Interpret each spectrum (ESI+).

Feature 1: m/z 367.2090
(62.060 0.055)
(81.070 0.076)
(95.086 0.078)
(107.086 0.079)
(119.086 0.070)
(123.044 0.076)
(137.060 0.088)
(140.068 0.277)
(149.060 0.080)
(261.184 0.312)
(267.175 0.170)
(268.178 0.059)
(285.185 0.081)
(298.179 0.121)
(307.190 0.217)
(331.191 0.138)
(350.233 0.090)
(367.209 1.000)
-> Ion formula probably C18H32NaO6+. Observed at 3.5 min.
Peaks:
- m/z 81.070 C6H9+
- m/z 95.086 C7H11+
- m/z 107.086 C8H11+
- m/z 119.086 C9H11+
- m/z 123.044 C7H7O2+
- m/z 137.060 C8H9O2+
- m/z 149.060 C9H9O2+
- m/z 298.179 C16H26O5+•
- m/z 367.209 C18H32NaO6+ precursor

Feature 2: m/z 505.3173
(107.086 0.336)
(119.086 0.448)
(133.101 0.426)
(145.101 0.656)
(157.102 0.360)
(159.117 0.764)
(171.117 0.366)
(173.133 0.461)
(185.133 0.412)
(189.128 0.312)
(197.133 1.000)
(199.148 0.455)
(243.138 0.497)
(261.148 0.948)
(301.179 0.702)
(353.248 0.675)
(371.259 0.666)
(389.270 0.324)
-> Likely formula C29H44O7 ([M+H]+, ion C29H45O7+). Observed at 3.5 min.
Possible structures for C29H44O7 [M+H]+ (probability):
- COC(=O)CCC(C)C1CCC2C3C(OC(C)=O)CC4CC(OC(C)=O)CCC4(C)C3CC(=O)C12C, p=0.05
- COC(=O)CCC(C)C1CCC2C3C(OC(C)=O)CC4C(OC(C)=O)C(=O)CCC4(C)C3CCC12C, p=0.04
- COC(=O)CCC(C)C1CCC2C3CCC4CC(OC(C)=O)CCC4(C)C3C(=O)C(OC(C)=O)C12C, p=0.04
- other, p=0.87
Peaks:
- m/z 107.086 C8H11+
- m/z 119.086 C9H11+
- m/z 133.101 C10H13+
- m/z 145.101 C11H13+
- m/z 157.102 C12H13+
- m/z 159.117 C12H15+
- m/z 171.117 C13H15+
- m/z 173.133 C13H17+
- m/z 185.133 C14H17+
- m/z 189.128 C13H17O+
- m/z 197.133 C15H17+
- m/z 199.148 C15H19+
- m/z 243.138 C16H19O2+
- m/z 261.148 C16H21O3+
- m/z 301.179 C19H25O3+
- m/z 353.248 C24H33O2+ (loss of C5H12O5)
- m/z 371.259 C24H35O3+ (loss of C5H10O4)
- m/z 389.270 C24H37O4+ (loss of C5H8O3)

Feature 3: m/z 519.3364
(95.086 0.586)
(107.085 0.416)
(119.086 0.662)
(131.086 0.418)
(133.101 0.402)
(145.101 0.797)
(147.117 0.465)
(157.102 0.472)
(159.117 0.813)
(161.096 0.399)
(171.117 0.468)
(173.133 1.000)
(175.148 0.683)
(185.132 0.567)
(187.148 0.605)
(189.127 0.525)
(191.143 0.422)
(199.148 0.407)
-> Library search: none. Ranked ion formulas (unconfirmed): C36H43N2O+ 0.10. Fragments with one fitting formula: 173.133 C13H17+, 171.117 C13H15+, 159.117 C12H15+, 157.102 C12H13+, 147.117 C11H15+, 145.101 C11H13+, 133.101 C10H13+, 131.086 C10H11+, 119.086 C9H11+, 107.085 C8H11+, 95.086 C7H11+. Observed at 3.5 min.

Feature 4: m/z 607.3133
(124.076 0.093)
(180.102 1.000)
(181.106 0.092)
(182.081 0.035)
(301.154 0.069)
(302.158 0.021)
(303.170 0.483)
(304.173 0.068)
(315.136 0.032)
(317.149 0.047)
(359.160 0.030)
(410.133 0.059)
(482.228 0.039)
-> Ion formula probably C33H43N4O7+. Likely class: Tetrapyrroles and derivatives. Observed at 3.5 min.
Peaks:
- m/z 124.076 C7H10NO+
- m/z 180.102 C10H14NO2+
- m/z 301.154 C17H21N2O3+
- m/z 303.170 C17H23N2O3+
- m/z 317.149 C17H21N2O4+
- m/z 410.133 C21H20N3O6+ (loss of C12H23NO)

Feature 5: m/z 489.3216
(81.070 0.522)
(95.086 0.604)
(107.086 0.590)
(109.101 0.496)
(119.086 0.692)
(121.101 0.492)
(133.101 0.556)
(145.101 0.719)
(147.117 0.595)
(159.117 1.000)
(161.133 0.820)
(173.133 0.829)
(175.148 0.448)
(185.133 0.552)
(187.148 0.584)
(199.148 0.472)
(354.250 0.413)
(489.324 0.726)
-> Likely formula C29H44O6 ([M+H]+, ion C29H45O6+). Observed at 3.5 min.
Possible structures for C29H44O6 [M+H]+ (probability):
- CC1(C)CCC2(C(=O)O)CCC3=C(CCC4C3(C)CCC3C4(C)CC(O)C(O)C3(C)C(=O)O)C2C1, p=0.28
- other, p=0.72
Peaks:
- m/z 81.070 C6H9+
- m/z 95.086 C7H11+
- m/z 107.086 C8H11+
- m/z 109.101 C8H13+
- m/z 119.086 C9H11+
- m/z 133.101 C10H13+
- m/z 145.101 C11H13+
- m/z 147.117 C11H15+
- m/z 159.117 C12H15+
- m/z 161.133 C12H17+
- m/z 173.133 C13H17+
- m/z 175.148 C13H19+
- m/z 185.133 C14H17+
- m/z 187.148 C14H19+
- m/z 199.148 C15H19+
- m/z 489.324 C29H45O6+ precursor

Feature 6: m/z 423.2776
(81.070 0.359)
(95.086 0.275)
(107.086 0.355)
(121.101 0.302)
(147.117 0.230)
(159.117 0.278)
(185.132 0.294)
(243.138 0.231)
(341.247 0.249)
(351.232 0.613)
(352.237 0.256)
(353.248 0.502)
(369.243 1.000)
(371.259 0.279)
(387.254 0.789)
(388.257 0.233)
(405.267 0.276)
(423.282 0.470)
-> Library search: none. No formula scored well. Losses from the precursor: H2O to 405.267. Fragments with one fitting formula: 159.117 C12H15+, 147.117 C11H15+, 107.086 C8H11+, 95.086 C7H11+, 81.070 C6H9+. Observed at 3.5 min.

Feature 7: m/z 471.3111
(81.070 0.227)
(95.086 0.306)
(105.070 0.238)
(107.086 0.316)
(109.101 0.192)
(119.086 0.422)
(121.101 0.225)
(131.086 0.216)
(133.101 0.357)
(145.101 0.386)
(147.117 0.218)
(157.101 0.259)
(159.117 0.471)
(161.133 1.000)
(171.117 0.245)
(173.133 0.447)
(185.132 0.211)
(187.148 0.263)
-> Likely formula C29H42O5 ([M+H]+, ion C29H43O5+). Observed at 3.6 min.
Peaks:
- m/z 81.070 C6H9+
- m/z 95.086 C7H11+
- m/z 105.070 C8H9+
- m/z 107.086 C8H11+
- m/z 109.101 C8H13+
- m/z 119.086 C9H11+
- m/z 131.086 C10H11+
- m/z 133.101 C10H13+
- m/z 145.101 C11H13+
- m/z 147.117 C11H15+
- m/z 157.101 C12H13+
- m/z 159.117 C12H15+
- m/z 161.133 C12H17+
- m/z 171.117 C13H15+
- m/z 173.133 C13H17+
- m/z 185.132 C14H17+
- m/z 187.148 C14H19+

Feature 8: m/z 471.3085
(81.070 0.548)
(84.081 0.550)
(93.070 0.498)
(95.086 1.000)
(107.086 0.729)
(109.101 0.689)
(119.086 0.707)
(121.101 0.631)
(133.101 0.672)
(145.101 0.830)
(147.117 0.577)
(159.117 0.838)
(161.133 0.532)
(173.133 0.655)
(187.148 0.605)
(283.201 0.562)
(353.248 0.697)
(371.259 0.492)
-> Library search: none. No formula scored well. Fragments with one fitting formula: 173.133 C13H17+, 161.133 C12H17+, 159.117 C12H15+, 147.117 C11H15+, 145.101 C11H13+, 133.101 C10H13+, 119.086 C9H11+, 109.101 C8H13+, 107.086 C8H11+, 95.086 C7H11+, 93.070 C7H9+, 84.081 C5H10N+, 81.070 C6H9+. Often a marker: 84.081 (lysine or pipecolate immonium); isomers are possible. Observed at 3.8 min.

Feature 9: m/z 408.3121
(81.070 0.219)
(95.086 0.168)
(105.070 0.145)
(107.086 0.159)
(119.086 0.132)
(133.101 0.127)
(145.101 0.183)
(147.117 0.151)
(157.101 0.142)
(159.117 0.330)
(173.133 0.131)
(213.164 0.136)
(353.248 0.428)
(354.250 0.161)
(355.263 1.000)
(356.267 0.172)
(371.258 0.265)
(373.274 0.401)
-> [M+NH4]+ of C24H38O4; a weak lead is 7alpha-hydroxy-3-oxo-5beta-cholan-24-oate, CC(CCC(=O)O)C1CCC2C3C(O)CC4CC(=O)CCC4(C)C3CCC12C or something close to it. Likely class: Steroids and steroid derivatives. Observed at 3.9 min.
Possible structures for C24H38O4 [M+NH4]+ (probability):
- Apocholic acid, CC(CCC(=O)O)C1CCC2=C3CCC4CC(O)CCC4(C)C3CC(O)C21C, p=0.30
- 7alpha-hydroxy-3-oxo-5beta-cholan-24-oate, CC(CCC(=O)O)C1CCC2C3C(O)CC4CC(=O)CCC4(C)C3CCC12C, p=0.12
- other, p=0.58
Peaks:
- m/z 81.070 C6H9+
- m/z 95.086 C7H11+
- m/z 105.070 C8H9+
- m/z 107.086 C8H11+
- m/z 119.086 C9H11+
- m/z 133.101 C10H13+
- m/z 145.101 C11H13+
- m/z 147.117 C11H15+
- m/z 157.101 C12H13+
- m/z 159.117 C12H15+
- m/z 173.133 C13H17+
- m/z 213.164 C16H21+ (loss of C8H21NO4)
- m/z 355.263 C24H35O2+ (loss of 2 H2O + NH3)
- m/z 373.274 C24H37O3+ (loss of H2O + NH3)

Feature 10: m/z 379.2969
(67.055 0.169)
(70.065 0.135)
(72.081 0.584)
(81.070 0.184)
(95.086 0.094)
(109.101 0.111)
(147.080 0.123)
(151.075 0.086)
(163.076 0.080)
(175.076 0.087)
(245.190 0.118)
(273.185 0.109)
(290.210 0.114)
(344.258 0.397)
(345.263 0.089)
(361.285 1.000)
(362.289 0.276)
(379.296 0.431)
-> Ion formula probably C22H39N2O3+. Observed at 4.0 min.
Peaks:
- m/z 67.055 C5H7+
- m/z 70.065 C4H8N+
- m/z 72.081 C4H10N+
- m/z 81.070 C6H9+
- m/z 95.086 C7H11+
- m/z 109.101 C8H13+
- m/z 147.080 C10H11O+
- m/z 151.075 C9H11O2+
- m/z 163.076 C10H11O2+
- m/z 175.076 C11H11O2+
- m/z 245.190 C17H25O+ (loss of C5H14N2O2)
- m/z 290.210 C18H28NO2+ (loss of C4H11NO)
- m/z 344.258 C22H34NO2+ (loss of H2O + NH3)
- m/z 361.285 C22H37N2O2+ (loss of H2O)
- m/z 379.296 C22H39N2O3+ precursor

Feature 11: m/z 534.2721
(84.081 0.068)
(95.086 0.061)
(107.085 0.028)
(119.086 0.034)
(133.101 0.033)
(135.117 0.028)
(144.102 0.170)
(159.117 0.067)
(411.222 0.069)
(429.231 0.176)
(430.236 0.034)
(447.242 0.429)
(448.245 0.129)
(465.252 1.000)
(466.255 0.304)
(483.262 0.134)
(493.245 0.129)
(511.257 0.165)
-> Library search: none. Ranked ion formulas (unconfirmed): C25H44NO9S+ 0.15. Fragments with one fitting formula: 159.117 C12H15+, 95.086 C7H11+, 84.081 C5H10N+. Observed at 4.1 min.

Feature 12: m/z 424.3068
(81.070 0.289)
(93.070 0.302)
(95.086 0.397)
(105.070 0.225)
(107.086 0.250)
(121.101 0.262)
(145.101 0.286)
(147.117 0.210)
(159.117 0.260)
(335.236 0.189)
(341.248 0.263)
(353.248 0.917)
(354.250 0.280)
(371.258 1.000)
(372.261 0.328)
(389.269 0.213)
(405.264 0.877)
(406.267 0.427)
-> [M+NH4]+ of C24H38O5; probably 3-Dehydrocholic acid, CC(CCC(=O)O)C1CCC2C3C(O)CC4CC(=O)CCC4(C)C3CC(O)C12C or a near isomer. Likely class: Steroids and steroid derivatives. This scan alone may not settle the call. Observed at 4.2 min.
Possible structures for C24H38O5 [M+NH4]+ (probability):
- 3-Dehydrocholic acid, CC(CCC(=O)O)C1CCC2C3C(O)CC4CC(=O)CCC4(C)C3CC(O)C12C, p=0.16
- other, p=0.84
Peaks:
- m/z 81.070 C6H9+
- m/z 93.070 C7H9+
- m/z 95.086 C7H11+
- m/z 105.070 C8H9+
- m/z 107.086 C8H11+
- m/z 145.101 C11H13+
- m/z 147.117 C11H15+
- m/z 159.117 C12H15+
- m/z 335.236 C24H31O+ (loss of H11NO4)
- m/z 341.248 C23H33O2+ (loss of CH9NO3)
- m/z 353.248 C24H33O2+ (loss of H9NO3)
- m/z 371.258 C24H35O3+ (loss of 2 H2O + NH3)
- m/z 389.269 C24H37O4+ (loss of H2O + NH3)

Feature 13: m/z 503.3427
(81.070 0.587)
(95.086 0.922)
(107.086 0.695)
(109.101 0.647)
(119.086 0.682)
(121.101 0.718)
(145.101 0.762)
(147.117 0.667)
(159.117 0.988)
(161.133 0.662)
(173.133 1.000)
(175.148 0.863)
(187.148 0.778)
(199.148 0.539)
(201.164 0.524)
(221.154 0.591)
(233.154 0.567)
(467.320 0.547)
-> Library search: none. No formula scored well. Losses from the precursor: 2 H2O to 467.320. Fragments with one fitting formula: 173.133 C13H17+, 161.133 C12H17+, 159.117 C12H15+, 147.117 C11H15+, 145.101 C11H13+, 119.086 C9H11+, 109.101 C8H13+, 107.086 C8H11+, 95.086 C7H11+, 81.070 C6H9+. Observed at 4.4 min.

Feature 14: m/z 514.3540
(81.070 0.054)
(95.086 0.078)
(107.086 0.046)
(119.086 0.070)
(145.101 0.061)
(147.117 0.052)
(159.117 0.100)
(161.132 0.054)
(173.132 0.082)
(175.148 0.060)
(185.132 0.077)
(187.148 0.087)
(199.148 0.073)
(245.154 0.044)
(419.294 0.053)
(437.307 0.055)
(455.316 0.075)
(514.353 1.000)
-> Ion formula probably C31H48NO5+. This scan alone may not settle the call. Observed at 4.4 min.
Peaks:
- m/z 81.070 C6H9+
- m/z 95.086 C7H11+
- m/z 107.086 C8H11+
- m/z 119.086 C9H11+
- m/z 145.101 C11H13+
- m/z 147.117 C11H15+
- m/z 159.117 C12H15+
- m/z 161.132 C12H17+
- m/z 173.132 C13H17+
- m/z 175.148 C13H19+
- m/z 185.132 C14H17+
- m/z 187.148 C14H19+
- m/z 199.148 C15H19+
- m/z 245.154 C16H21O2+
- m/z 419.294 C29H39O2+ (loss of C2H9NO3)
- m/z 437.307 C29H41O3+ (loss of C2H7NO2)
- m/z 455.316 C29H43O4+ (loss of C2H5NO)
- m/z 514.353 C31H48NO5+ precursor

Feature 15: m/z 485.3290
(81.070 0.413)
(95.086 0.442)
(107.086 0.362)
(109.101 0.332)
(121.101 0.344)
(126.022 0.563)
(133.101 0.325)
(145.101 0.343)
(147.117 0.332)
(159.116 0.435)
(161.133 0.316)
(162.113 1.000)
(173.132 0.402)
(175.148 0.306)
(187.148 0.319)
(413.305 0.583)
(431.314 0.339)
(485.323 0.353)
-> Ion formula probably C30H45O5+. This scan alone may not settle the call. Observed at 4.6 min.
Peaks:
- m/z 81.070 C6H9+
- m/z 95.086 C7H11+
- m/z 107.086 C8H11+
- m/z 109.101 C8H13+
- m/z 133.101 C10H13+
- m/z 145.101 C11H13+
- m/z 147.117 C11H15+
- m/z 159.116 C12H15+
- m/z 161.133 C12H17+
- m/z 173.132 C13H17+
- m/z 175.148 C13H19+
- m/z 187.148 C14H19+
- m/z 413.305 C27H41O3+ (loss of C3H4O2)
- m/z 431.314 C27H43O4+ (loss of C3H2O)
- m/z 485.323 C30H45O5+ precursor

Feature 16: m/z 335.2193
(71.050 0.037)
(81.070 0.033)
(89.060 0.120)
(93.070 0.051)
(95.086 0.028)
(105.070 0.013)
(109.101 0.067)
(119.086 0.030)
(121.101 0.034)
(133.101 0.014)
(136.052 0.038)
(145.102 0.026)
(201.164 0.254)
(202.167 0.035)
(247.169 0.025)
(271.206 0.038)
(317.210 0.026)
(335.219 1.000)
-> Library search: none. Ranked ion formulas (unconfirmed): C20H31O4+ 0.82; C18H32NaO4+ 0.11. The first would be C20H30O4 as [M+H]+. Under C20H31O4+: fragment formulas: 317.210 C20H29O3+, 271.206 C19H27O+, 247.169 C16H23O2+, 201.164 C15H21+, 145.102 C11H13+, 133.101 C10H13+, 119.086 C9H11+, 109.101 C8H13+, 105.070 C8H9+, 95.086 C7H11+, 93.070 C7H9+, 81.070 C6H9+, 71.050 C4H7O+. Losses from the precursor: H2O to 317.210. Observed at 4.7 min.

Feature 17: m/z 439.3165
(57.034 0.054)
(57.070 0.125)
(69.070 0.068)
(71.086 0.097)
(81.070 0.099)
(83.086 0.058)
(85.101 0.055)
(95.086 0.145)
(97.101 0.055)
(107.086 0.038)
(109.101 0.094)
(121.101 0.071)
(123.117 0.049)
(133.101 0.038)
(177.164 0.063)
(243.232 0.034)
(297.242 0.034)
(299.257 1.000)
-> Ion formula probably C29H43O3+. Observed at 4.9 min.
Peaks:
- m/z 57.034 C3H5O+
- m/z 57.070 C4H9+
- m/z 69.070 C5H9+
- m/z 71.086 C5H11+
- m/z 81.070 C6H9+
- m/z 83.086 C6H11+
- m/z 85.101 C6H13+
- m/z 95.086 C7H11+
- m/z 97.101 C7H13+
- m/z 109.101 C8H13+
- m/z 123.117 C9H15+
- m/z 177.164 C13H21+
- m/z 299.257 C18H35O3+ (loss of C11H8)

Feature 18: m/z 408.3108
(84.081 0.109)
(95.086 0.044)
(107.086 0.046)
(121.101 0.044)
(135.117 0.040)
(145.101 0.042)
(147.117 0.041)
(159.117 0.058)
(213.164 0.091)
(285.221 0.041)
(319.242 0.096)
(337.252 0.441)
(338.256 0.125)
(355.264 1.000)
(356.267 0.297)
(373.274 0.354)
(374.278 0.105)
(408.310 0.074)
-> [M+NH4]+ of C24H38O4; a weak lead is 7alpha-hydroxy-3-oxo-5beta-cholan-24-oate, CC(CCC(=O)O)C1CCC2C3C(O)CC4CC(=O)CCC4(C)C3CCC12C or something close to it. Likely class: Steroids and steroid derivatives. Observed at 5.0 min.
Possible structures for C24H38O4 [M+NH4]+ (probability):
- 7alpha-hydroxy-3-oxo-5beta-cholan-24-oate, CC(CCC(=O)O)C1CCC2C3C(O)CC4CC(=O)CCC4(C)C3CCC12C, p=0.41
- 12alpha-hydroxy-3-oxo-5beta-cholan-24-oate, CC(CCC(=O)O)C1CCC2C3CCC4CC(=O)CCC4(C)C3CC(O)C12C, p=0.24
- 3beta-Hydroxy-11-oxo-5beta-cholan-24-oic Acid, CC(CCC(=O)O)C1CCC2C3CCC4CC(O)CCC4(C)C3C(=O)CC12C, p=0.06
- CC(CCC(=O)O)C1CCC2C3CC(=O)C4CC(O)CCC4(C)C3CCC12C, p=0.05
- other, p=0.24
Peaks:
- m/z 95.086 C7H11+
- m/z 107.086 C8H11+
- m/z 135.117 C10H15+
- m/z 145.101 C11H13+
- m/z 147.117 C11H15+
- m/z 159.117 C12H15+
- m/z 213.164 C16H21+ (loss of C8H21NO4)
- m/z 319.242 C24H31+ (loss of H11NO4)
- m/z 337.252 C24H33O+ (loss of H9NO3)
- m/z 355.264 C24H35O2+ (loss of 2 H2O + NH3)
- m/z 373.274 C24H37O3+ (loss of H2O + NH3)
- m/z 408.310 C24H42NO4+ precursor

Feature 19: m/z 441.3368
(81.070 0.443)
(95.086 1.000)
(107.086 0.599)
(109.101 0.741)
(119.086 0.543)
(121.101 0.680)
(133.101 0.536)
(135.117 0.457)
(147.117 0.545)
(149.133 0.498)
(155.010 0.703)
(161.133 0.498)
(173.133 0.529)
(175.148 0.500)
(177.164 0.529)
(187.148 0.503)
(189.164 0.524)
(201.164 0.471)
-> Composition C29H45O3+; not identified further. This scan alone may not settle the call. Observed at 5.1 min.
Possible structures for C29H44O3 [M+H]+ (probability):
- Akebonic Acid, C=C1CCC2(C(=O)O)CCC3(C)C(=CCC4C5(C)CCC(O)C(C)(C)C5CCC43C)C2C1, p=0.10
- other, p=0.90
Peaks:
- m/z 81.070 C6H9+
- m/z 95.086 C7H11+
- m/z 107.086 C8H11+
- m/z 109.101 C8H13+
- m/z 119.086 C9H11+
- m/z 133.101 C10H13+
- m/z 135.117 C10H15+
- m/z 147.117 C11H15+
- m/z 149.133 C11H17+
- m/z 161.133 C12H17+
- m/z 173.133 C13H17+
- m/z 175.148 C13H19+
- m/z 177.164 C13H21+
- m/z 187.148 C14H19+
- m/z 189.164 C14H21+
- m/z 201.164 C15H21+

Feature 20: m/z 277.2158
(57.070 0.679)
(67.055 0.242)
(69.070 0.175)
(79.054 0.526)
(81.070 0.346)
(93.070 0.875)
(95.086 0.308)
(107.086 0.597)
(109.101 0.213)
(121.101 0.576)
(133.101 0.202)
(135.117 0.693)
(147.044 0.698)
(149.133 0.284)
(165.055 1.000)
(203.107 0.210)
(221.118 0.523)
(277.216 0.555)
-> Composition C18H29O2+; not identified further. Observed at 5.1 min.
Peaks:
- m/z 57.070 C4H9+
- m/z 67.055 C5H7+
- m/z 69.070 C5H9+
- m/z 79.054 C6H7+ (loss of C12H22O2)
- m/z 81.070 C6H9+ (loss of C12H20O2)
- m/z 93.070 C7H9+ (loss of C11H20O2)
- m/z 95.086 C7H11+ (loss of C11H18O2)
- m/z 107.086 C8H11+ (loss of C10H18O2)
- m/z 109.101 C8H13+ (loss of C10H16O2)
- m/z 133.101 C10H13+ (loss of C8H16O2)
- m/z 135.117 C10H15+ (loss of C8H14O2)
- m/z 149.133 C11H17+ (loss of C7H12O2)
- m/z 277.216 C18H29O2+ precursor

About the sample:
Species: Mus musculus
Mass spectrometer: Q Exactive
Preparation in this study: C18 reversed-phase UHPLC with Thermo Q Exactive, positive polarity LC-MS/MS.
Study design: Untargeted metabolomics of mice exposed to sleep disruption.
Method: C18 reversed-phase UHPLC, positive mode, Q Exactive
Treatment: sleep disruption (group not specified)
Strain: C57BL/6N
Study: ONR MouseStudy
